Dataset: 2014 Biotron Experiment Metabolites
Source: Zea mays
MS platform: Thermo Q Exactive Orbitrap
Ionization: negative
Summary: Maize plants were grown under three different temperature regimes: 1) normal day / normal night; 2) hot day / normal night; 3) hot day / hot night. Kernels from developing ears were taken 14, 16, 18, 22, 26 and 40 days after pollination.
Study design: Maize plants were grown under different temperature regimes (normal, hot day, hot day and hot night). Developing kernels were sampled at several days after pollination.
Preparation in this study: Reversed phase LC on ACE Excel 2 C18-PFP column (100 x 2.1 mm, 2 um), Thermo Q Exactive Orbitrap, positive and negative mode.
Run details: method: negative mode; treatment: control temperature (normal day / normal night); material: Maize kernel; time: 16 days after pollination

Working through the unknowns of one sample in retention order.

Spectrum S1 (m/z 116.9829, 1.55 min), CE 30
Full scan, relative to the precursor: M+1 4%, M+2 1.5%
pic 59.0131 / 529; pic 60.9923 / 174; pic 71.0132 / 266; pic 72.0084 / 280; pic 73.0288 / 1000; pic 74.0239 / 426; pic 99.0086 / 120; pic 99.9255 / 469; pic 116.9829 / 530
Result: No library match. No confident formula.

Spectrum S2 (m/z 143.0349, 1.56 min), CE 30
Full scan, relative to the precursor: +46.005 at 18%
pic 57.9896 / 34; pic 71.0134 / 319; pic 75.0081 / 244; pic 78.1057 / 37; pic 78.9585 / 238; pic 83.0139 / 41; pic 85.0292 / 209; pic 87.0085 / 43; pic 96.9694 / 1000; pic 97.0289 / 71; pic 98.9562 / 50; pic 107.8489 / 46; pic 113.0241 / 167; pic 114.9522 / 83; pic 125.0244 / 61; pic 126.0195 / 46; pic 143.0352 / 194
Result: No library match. No confident formula. By mass alone: 125.0244 C6H5O3-, 113.0241 C5H5O3-, 97.0289 C5H5O2-, 85.0292 C4H5O2-, 75.0081 C2H3O3-, 71.0134 C3H3O2-. Possible markers: 113.0241 (hexuronic acid or hexose fragment).

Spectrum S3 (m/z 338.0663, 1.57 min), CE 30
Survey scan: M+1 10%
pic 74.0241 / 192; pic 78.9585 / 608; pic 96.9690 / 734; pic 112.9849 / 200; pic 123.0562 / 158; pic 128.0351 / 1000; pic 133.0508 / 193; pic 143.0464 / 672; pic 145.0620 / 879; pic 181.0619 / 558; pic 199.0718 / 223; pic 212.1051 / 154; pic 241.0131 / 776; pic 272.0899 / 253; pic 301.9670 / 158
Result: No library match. No confident formula. By mass alone: 145.0620 C5H9N2O3-, 143.0464 C5H7N2O3-, 133.0508 C5H9O4-, 128.0351 C5H6NO3-, 123.0562 C6H7N2O-.

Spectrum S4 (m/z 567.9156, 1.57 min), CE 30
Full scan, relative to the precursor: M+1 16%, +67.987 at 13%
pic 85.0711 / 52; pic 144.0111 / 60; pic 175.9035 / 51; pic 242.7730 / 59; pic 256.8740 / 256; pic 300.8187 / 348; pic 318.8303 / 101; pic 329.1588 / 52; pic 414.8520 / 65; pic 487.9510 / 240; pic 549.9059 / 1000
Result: Reads as inorganic or metal-containing ion.

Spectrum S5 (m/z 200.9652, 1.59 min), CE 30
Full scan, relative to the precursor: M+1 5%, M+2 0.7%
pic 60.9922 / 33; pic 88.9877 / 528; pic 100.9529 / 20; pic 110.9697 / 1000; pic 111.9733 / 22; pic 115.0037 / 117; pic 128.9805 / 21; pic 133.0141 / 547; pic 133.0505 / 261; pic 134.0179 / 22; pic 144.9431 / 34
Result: Reads as inorganic or metal-containing ion.

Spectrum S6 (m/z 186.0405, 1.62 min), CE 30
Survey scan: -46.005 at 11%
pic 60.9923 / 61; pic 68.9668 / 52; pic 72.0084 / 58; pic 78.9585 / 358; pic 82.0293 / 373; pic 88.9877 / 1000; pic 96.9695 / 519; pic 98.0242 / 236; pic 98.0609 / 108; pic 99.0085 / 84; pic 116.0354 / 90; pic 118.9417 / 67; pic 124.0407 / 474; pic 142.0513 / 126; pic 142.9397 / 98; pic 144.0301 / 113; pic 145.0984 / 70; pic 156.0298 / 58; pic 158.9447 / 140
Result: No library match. No confident formula. By mass alone: 156.0298 C6H6NO4-, 144.0301 C5H6NO4-, 116.0354 C4H6NO3-, 99.0085 C4H3O3-, 98.0609 C5H8NO-, 98.0242 C4H4NO2-, 82.0293 C4H4NO-.

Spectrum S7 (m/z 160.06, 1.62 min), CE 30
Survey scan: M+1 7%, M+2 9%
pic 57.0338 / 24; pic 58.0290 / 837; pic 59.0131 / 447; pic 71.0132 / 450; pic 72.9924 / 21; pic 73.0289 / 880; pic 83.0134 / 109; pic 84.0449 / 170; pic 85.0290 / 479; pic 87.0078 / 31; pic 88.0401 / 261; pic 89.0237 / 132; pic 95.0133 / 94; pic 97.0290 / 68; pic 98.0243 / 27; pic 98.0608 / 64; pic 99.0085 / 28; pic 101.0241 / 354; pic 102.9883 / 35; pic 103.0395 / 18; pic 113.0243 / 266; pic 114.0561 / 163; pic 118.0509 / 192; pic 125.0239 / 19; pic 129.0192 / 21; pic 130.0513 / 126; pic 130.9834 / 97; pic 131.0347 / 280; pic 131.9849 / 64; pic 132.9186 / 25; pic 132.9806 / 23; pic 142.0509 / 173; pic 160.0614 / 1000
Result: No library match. No confident formula. By mass alone: 142.0509 C6H8NO3-, 131.0347 C5H7O4-, 118.0509 C4H8NO3-, 114.0561 C5H8NO2-, 113.0243 C5H5O3-, 101.0241 C4H5O3-, 98.0608 C5H8NO-, 97.0290 C5H5O2-, 88.0401 C3H6NO2-, 85.0290 C4H5O2-, 84.0449 C4H6NO-, 83.0134 C4H3O2-, 73.0289 C3H5O2-. Possible markers: 113.0243 (hexuronic acid or hexose fragment).

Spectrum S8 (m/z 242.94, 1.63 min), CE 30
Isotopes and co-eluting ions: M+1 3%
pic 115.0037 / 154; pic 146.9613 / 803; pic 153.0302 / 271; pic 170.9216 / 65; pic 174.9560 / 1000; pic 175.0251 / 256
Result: Reads as inorganic or metal-containing ion.

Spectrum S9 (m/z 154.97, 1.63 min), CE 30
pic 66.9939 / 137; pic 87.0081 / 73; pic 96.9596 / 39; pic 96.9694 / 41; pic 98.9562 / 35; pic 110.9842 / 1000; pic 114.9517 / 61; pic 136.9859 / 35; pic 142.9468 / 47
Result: Reads as inorganic or metal-containing ion.

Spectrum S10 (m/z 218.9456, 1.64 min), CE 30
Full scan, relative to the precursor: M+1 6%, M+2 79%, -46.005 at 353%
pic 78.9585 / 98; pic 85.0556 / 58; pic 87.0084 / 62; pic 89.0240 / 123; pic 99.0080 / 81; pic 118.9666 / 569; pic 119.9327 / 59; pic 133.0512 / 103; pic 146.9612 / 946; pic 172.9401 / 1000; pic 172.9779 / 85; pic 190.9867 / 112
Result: Reads as inorganic or metal-containing ion.

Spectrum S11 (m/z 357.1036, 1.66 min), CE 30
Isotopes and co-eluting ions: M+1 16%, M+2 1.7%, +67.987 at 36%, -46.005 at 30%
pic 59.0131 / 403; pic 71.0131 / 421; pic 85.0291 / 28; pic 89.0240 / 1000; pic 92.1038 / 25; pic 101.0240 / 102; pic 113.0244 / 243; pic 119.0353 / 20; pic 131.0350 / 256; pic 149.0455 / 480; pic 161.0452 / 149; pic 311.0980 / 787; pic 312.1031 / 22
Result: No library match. No confident formula. By mass alone: 161.0452 C6H9O5-, 149.0455 C5H9O5-, 131.0350 C5H7O4-, 113.0244 C5H5O3-, 101.0240 C4H5O3-, 89.0240 C3H5O3-. Possible markers: 113.0244 (hexuronic acid or hexose fragment), 89.0240 (lactate).

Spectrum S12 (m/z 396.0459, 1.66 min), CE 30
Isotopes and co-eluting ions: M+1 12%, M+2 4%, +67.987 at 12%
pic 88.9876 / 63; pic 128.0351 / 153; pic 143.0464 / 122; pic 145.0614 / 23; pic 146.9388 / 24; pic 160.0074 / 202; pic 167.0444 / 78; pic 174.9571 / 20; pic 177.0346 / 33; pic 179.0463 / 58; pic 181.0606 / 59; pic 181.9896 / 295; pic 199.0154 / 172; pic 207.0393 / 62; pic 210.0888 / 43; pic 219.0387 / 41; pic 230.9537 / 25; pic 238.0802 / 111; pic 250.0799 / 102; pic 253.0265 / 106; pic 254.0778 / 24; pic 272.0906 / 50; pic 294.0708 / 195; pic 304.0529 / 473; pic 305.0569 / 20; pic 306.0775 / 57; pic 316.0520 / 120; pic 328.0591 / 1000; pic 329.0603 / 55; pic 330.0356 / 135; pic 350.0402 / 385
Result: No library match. No confident formula. By mass alone: 143.0464 C5H7N2O3-, 128.0351 C5H6NO3-.

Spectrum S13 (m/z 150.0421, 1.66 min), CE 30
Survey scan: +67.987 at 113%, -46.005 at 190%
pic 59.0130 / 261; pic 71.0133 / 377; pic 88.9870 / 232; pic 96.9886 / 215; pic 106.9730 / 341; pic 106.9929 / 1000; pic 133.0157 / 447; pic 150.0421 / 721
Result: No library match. No confident formula. By mass alone: 71.0133 C3H3O2-.

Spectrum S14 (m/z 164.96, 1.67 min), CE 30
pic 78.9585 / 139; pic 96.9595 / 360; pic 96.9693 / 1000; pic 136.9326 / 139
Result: Reads as inorganic or metal-containing ion.

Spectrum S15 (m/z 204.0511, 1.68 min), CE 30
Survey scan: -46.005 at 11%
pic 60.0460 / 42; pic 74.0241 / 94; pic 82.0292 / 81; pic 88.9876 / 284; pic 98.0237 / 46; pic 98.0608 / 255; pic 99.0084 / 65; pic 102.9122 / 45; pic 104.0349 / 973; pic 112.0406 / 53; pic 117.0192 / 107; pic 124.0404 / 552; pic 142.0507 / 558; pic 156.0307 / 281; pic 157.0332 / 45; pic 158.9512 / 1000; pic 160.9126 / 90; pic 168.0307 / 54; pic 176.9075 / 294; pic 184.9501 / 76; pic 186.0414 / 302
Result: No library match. No confident formula. By mass alone: 142.0507 C6H8NO3-, 124.0404 C6H6NO2-, 117.0192 C4H5O4-, 112.0406 C5H6NO2-, 104.0349 C3H6NO3-, 99.0084 C4H3O3-, 98.0608 C5H8NO-, 82.0292 C4H4NO-.
